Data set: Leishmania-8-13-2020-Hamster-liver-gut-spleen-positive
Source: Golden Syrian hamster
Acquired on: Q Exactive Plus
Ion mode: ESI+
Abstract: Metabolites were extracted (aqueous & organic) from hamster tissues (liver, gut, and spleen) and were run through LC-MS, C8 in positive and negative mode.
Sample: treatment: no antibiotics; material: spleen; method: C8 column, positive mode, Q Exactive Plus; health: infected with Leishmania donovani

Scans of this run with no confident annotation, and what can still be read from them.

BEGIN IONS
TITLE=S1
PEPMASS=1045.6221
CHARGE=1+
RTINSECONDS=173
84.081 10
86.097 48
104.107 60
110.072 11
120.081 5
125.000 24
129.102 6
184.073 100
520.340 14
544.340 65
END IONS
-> Low-mass fragments fit 110.072 C5H8N3+, 104.107 C5H14NO+, 86.097 C5H12N+, 84.081 C5H10N+. No confident formula. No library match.

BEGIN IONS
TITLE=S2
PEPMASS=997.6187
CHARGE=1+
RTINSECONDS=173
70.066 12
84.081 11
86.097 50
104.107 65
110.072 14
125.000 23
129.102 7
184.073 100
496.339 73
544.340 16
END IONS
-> Low-mass fragments fit 110.072 C5H8N3+, 104.107 C5H14NO+, 86.097 C5H12N+, 84.081 C5H10N+, 70.066 C4H8N+. No confident formula. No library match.

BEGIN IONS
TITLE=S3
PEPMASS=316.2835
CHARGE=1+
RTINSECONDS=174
56.050 6 C3H6N+
57.071 11 C4H9+
70.066 6 C4H8N+
71.086 6 C5H11+
98.097 100 C6H12N+
116.107 74 C6H14NO+
134.118 99 C6H16NO2+ (C12H22O lost)
241.216 7 C15H29O2+ (C3H9NO lost)
298.274 61 C18H36NO2+ (H2O lost)
316.284 34 C18H38NO3+ precursor
END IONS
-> Tentatively N,N-bis(2-hydroxypropyl)dodecanamide, CCCCCCCCCCCC(=O)N(CC(C)O)CC(C)O or a related isomer (C18H37NO3, [M+H]+). Likely class: Fatty Acyls. Confidence 0.62.
Ranked candidates for C18H37NO3 [M+H]+: 0.62 N,N-bis(2-hydroxypropyl)dodecanamide, CCCCCCCCCCCC(=O)N(CC(C)O)CC(C)O | 0.38 none of these

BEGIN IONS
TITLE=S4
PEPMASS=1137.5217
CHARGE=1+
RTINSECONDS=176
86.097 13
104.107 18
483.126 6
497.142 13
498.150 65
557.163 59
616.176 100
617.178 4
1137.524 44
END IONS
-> Low-mass fragments fit 104.107 C5H14NO+, 86.097 C5H12N+. No confident formula. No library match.

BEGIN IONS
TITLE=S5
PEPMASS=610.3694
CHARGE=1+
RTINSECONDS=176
60.081 7 C3H10N+
86.097 35 C5H12N+
125.000 21 C2H6O4P+
184.073 100 C5H15NO4P+
610.370 11 C29H57NO10P+ precursor
END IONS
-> A weak lead: PC 21:1;O2, C29H56NO10P, [M+H]+. Confidence 0.97.

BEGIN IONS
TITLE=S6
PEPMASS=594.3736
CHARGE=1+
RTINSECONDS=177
60.081 6 C3H10N+
86.097 36 C5H12N+
104.107 9 C5H14NO+
125.000 20 C2H6O4P+
184.073 100 C5H15NO4P+
535.278 4
594.375 12 C29H57NO9P+ precursor
END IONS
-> Probably PC 21:1;O, C29H57NO9P, as [M]+. Confidence 0.85.

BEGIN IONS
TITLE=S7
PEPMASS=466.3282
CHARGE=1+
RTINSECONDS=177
55.055 14 C4H7+
57.071 12 C4H9+
62.061 100 C2H8NO+
69.071 27 C5H9+
83.086 20 C6H11+
97.102 21 C7H13+
98.985 45 H4O4P+
173.021 34 C3H10O6P+
423.287 34 C21H44O6P+ (C2H5N lost)
466.327 17 C23H49NO6P+ precursor
END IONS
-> Likely formula C23H48NO6P ([M+H]+, ion C23H49NO6P+). Likely class: Glycerophospholipids. Confidence 0.98.

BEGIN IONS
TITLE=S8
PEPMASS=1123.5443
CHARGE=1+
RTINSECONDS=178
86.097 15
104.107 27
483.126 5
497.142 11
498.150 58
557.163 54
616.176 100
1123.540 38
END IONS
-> Low-mass fragments fit 104.107 C5H14NO+, 86.097 C5H12N+. No confident formula. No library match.

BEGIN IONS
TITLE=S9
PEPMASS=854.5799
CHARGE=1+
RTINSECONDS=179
71.086 36 C5H11+
85.102 20 C6H13+
87.045 35 C4H7O2+
89.060 100 C4H9O2+
121.065 16 C8H9O+
131.070 14 C6H11O3+
133.086 69 C6H13O3+
177.112 26 C8H17O4+
247.205 16 C17H27O+
291.232 25 C19H31O2+
END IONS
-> Tentatively CCCCCCCCCc1ccc(OCCOCCOCCOCCOCCOCCOCCOCCOCCOCCOCCOCCOCCOCCO)cc1 or a related isomer (C43H80O15, [M+NH4]+). Confidence 0.52.
Ranked candidates for C43H80O15 [M+NH4]+: 0.33 CCCCCCCCCc1ccc(OCCOCCOCCOCCOCCOCCOCCOCCOCCOCCOCCOCCOCCOCCO)cc1 | 0.06 CCC(C)CCC(CC)c1ccc(OCCOCCOCCOCCOCCOCCOCCOCCOCCOCCOCCOCCOCCOCCO)cc1 | 0.04 CCCCCCC(C)(C)c1ccc(OCCOCCOCCOCCOCCOCCOCCOCCOCCOCCOCCOCCOCCOCCO)cc1 | 0.57 none of these

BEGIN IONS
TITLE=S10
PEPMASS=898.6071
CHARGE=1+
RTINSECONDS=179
70.066 41
71.086 35 C5H11+
84.081 43
86.097 40
87.045 39 C4H7O2+
89.060 100 C4H9O2+
110.071 62
133.086 72 C6H13O3+
177.112 30 C8H17O4+
291.232 26 C19H31O2+
END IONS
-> Ion formula probably C45H88NO16+. A better scan would help confirm this. Confidence 0.86.

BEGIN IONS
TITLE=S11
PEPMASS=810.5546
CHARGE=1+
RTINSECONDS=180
57.071 18 C4H9+ (*CCCC)
71.086 37 C5H11+ (*CCCCC)
85.102 20 C6H13+ (*CCCCCC)
87.044 30 C4H7O2+
89.060 100 C4H9O2+ (*CCOCCO)
121.065 15 C8H9O+
133.086 63 C6H13O3+ (*CCOCCOCCO)
177.112 24 C8H17O4+ (*CCOCCOCCOCCO)
247.205 15 C17H27O+ (*CCOc1ccc(CCCCCCCCC)cc1)
291.231 23 C19H31O2+ (*CCOCCOc1ccc(CCCCCCCCC)cc1)
END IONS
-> [M+NH4]+ of C41H76O14, probably CCCCCCCCCc1ccc(OCCOCCOCCOCCOCCOCCOCCOCCOCCOCCOCCOCCOCCO)cc1. Confidence 0.78.
Ranked candidates for C41H76O14 [M+NH4]+: 0.78 CCCCCCCCCc1ccc(OCCOCCOCCOCCOCCOCCOCCOCCOCCOCCOCCOCCOCCO)cc1 | 0.22 none of these

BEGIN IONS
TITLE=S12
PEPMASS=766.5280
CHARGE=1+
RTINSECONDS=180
57.071 22 C4H9+
71.086 40 C5H11+
85.102 20 C6H13+
87.044 28 C4H7O2+
89.060 100 C4H9O2+
121.065 15 C8H9O+
133.086 67 C6H13O3+
177.112 27 C8H17O4+
247.205 18 C17H27O+
291.231 27 C19H31O2+
END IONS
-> Tentatively CCCCCCCCCc1ccc(OCCOCCOCCOCCOCCOCCOCCOCCOCCOCCOCCOCCO)cc1 or a related isomer (C39H72O13, [M+NH4]+). Confidence 0.52.
Ranked candidates for C39H72O13 [M+NH4]+: 0.33 CCCCCCCCCc1ccc(OCCOCCOCCOCCOCCOCCOCCOCCOCCOCCOCCOCCO)cc1 | 0.04 CCCCCCC(C)(C)c1ccc(OCCOCCOCCOCCOCCOCCOCCOCCOCCOCCOCCOCCO)cc1 | 0.63 none of these

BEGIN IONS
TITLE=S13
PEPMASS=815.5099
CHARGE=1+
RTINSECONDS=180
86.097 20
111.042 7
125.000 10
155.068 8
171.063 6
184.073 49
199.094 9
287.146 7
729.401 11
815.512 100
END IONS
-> Low-mass fragments fit 86.097 C5H12N+. No confident formula. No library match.

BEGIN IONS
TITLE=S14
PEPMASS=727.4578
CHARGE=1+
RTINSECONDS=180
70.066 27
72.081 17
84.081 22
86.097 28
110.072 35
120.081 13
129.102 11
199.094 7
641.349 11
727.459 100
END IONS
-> Low-mass fragments fit 120.081 C8H10N+, 110.072 C5H8N3+, 86.097 C5H12N+, 84.081 C5H10N+, 72.081 C4H10N+, 70.066 C4H8N+. No confident formula. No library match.

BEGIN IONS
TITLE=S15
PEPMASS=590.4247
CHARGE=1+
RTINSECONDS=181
57.071 25 C4H9+
71.086 49 C5H11+
85.102 26 C6H13+
89.060 100
121.065 30 C8H9O+
133.086 68
177.112 28
247.205 20 C17H27O+
291.231 36 C19H31O2+
573.399 35 C31H57O9+ (NH3 lost)
END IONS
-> Tentatively CCCCCCCCCc1ccc(OCCOCCOCCOCCOCCOCCOCCOCCO)cc1 or a related isomer (C31H56O9, [M+NH4]+). Confidence 0.52.
Ranked candidates for C31H56O9 [M+NH4]+: 0.30 CCCCCCCCCc1ccc(OCCOCCOCCOCCOCCOCCOCCOCCO)cc1 | 0.20 CCCCCCC(C)(C)c1ccc(OCCOCCOCCOCCOCCOCCOCCOCCO)cc1 | 0.50 none of these
